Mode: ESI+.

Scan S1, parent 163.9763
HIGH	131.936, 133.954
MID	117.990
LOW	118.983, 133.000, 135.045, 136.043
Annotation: Reads as inorganic or metal-containing ion. A better scan would help confirm this. (p = 0.71). RT = 18.6 min

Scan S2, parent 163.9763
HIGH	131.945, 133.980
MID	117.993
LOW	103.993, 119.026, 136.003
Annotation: Reads as inorganic or metal-containing ion. A better scan would help confirm this. (p = 0.76). RT = 18.6 min

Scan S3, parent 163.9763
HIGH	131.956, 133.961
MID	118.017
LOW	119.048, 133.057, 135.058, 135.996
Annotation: Reads as inorganic or metal-containing ion. (p = 0.80). RT = 18.6 min

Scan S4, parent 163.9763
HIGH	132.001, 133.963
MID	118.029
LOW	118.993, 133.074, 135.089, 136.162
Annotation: Reads as inorganic or metal-containing ion. A better scan would help confirm this. (p = 0.78). RT = 18.6 min

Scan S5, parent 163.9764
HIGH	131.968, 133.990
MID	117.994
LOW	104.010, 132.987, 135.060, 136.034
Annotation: Reads as inorganic or metal-containing ion. A better scan would help confirm this. (p = 0.60). RT = 18.6 min

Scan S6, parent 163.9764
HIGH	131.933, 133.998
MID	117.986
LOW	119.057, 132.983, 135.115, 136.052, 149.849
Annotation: Reads as inorganic or metal-containing ion. A better scan would help confirm this. (p = 0.64). RT = 18.7 min

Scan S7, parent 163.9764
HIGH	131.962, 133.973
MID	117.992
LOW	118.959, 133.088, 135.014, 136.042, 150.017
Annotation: Likely iron adduct ion: FeC3H8O4+. A better scan would help confirm this. (p = 0.84). RT = 18.7 min

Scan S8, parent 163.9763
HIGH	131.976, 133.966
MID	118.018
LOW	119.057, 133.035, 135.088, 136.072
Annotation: Reads as inorganic or metal-containing ion. A better scan would help confirm this. (p = 0.71). RT = 18.7 min

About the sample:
Sample origin: Homo sapiens
Instrument: LTQ Orbitrap Velos (Thermo Scientific)
Material: maternal plasma
Study: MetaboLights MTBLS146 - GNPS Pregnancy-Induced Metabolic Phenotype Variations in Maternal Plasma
Tags: Homo sapiens
